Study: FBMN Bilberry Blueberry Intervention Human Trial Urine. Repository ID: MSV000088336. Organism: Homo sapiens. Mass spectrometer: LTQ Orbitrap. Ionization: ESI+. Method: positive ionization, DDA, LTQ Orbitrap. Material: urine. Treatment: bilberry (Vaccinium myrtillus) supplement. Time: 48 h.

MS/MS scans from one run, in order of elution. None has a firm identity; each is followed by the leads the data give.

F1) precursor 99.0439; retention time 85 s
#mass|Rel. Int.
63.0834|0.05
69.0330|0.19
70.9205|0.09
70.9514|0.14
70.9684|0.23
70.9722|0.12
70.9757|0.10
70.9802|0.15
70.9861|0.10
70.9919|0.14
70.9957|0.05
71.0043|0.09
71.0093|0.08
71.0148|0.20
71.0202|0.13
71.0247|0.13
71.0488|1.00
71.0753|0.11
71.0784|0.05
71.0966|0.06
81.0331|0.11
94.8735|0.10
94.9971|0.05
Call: The ion is C5H7O2+. Much of the strong signal is not assigned to this ion.

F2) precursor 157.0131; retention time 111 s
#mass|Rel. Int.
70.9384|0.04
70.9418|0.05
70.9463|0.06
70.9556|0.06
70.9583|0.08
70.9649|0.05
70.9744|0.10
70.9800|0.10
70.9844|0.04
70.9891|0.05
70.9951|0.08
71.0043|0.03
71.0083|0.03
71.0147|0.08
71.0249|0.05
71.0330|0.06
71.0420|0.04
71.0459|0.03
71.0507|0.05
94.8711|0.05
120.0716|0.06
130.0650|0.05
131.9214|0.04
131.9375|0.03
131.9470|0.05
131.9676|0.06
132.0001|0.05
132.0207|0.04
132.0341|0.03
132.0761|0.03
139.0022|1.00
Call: Ion C6H5O5+, likely [M+H]+ of C6H4O5; structure open.

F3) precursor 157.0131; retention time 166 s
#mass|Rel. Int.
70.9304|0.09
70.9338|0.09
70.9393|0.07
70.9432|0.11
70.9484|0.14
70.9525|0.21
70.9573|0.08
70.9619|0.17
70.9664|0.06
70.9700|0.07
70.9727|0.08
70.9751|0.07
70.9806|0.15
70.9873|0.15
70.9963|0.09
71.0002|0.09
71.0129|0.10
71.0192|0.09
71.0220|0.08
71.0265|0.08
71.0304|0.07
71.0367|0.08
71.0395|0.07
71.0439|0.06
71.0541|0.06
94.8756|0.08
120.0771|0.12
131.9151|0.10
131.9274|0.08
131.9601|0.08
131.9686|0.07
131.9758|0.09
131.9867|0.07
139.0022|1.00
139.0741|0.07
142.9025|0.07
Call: The ion is C6H5O5+. Much of the strong signal is not assigned to this ion.

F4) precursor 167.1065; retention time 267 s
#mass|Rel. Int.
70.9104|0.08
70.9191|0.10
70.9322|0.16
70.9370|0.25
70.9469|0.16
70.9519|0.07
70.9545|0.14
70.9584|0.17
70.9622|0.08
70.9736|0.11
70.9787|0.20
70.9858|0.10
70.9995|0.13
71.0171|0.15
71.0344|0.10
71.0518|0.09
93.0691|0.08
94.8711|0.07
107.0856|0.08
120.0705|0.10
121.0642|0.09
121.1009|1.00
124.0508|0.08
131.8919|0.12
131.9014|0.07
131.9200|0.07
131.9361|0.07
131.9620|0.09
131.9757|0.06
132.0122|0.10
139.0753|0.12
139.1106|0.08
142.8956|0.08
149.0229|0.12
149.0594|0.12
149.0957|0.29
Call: The ion is C10H15O2+. Much of the strong signal is not assigned to this ion.

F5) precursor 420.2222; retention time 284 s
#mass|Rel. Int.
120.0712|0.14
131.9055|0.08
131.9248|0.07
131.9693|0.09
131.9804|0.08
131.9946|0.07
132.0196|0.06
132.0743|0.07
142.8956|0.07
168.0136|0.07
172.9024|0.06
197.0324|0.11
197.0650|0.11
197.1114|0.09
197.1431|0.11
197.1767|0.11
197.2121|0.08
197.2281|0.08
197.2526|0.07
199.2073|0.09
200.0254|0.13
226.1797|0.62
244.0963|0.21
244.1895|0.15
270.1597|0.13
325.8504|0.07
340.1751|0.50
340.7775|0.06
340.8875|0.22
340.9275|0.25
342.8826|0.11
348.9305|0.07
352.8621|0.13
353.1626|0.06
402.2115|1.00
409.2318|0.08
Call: Precursor loses H2O to 402.2115, C6H8O6 to 244.1895.

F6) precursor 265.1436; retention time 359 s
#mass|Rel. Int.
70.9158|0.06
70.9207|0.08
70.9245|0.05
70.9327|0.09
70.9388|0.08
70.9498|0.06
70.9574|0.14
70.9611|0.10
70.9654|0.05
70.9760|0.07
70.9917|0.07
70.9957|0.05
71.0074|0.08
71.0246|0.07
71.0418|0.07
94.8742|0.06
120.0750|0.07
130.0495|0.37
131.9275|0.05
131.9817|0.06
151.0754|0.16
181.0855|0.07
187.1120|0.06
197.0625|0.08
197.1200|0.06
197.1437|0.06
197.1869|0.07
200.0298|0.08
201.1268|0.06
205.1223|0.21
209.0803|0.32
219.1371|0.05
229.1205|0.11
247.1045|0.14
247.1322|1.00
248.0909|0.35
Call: Ion C15H21O4+, likely [M+H]+ of C15H20O4; structure open.

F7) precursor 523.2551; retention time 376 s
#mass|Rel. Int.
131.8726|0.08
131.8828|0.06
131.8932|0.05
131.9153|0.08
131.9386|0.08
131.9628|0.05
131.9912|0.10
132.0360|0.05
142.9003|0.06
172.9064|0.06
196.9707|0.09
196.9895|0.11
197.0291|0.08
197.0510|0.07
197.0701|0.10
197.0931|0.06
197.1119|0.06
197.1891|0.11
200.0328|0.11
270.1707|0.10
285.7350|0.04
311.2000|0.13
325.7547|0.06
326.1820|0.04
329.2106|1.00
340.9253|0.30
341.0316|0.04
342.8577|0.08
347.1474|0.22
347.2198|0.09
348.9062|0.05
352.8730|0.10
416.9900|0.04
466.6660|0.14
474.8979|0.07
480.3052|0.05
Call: Ion C27H39O10+, likely [M+H]+ of C27H38O10; structure open. This scan alone may not settle the call.

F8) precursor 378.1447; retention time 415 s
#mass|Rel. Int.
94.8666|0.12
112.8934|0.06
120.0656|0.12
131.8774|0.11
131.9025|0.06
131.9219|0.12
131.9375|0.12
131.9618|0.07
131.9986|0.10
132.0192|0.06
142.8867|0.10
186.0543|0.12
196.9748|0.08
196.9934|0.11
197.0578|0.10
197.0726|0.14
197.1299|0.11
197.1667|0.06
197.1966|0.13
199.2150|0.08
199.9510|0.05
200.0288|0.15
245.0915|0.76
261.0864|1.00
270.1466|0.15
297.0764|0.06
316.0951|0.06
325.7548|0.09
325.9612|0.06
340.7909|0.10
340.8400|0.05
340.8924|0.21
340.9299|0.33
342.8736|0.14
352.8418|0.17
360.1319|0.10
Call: Best ion formula, uncertain: C21H20N3O4+.

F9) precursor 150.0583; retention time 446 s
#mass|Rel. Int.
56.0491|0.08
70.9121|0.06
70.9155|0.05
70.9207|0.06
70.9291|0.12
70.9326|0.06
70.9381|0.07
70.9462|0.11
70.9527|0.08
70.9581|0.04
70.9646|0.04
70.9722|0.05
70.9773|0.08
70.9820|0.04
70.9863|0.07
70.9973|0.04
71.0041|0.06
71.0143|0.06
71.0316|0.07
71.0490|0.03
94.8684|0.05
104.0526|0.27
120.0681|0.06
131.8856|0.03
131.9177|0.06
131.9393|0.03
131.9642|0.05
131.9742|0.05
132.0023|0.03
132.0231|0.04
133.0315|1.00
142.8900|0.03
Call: [M+H]+ of C5H11NO2S; best candidate, uncertain: Methionine, CSCCC(N)C(=O)O. Likely class: Carboxylic acids and derivatives.
Chance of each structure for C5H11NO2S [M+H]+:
- 0.56 Methionine, CSCCC(N)C(=O)O
- 0.44 not listed
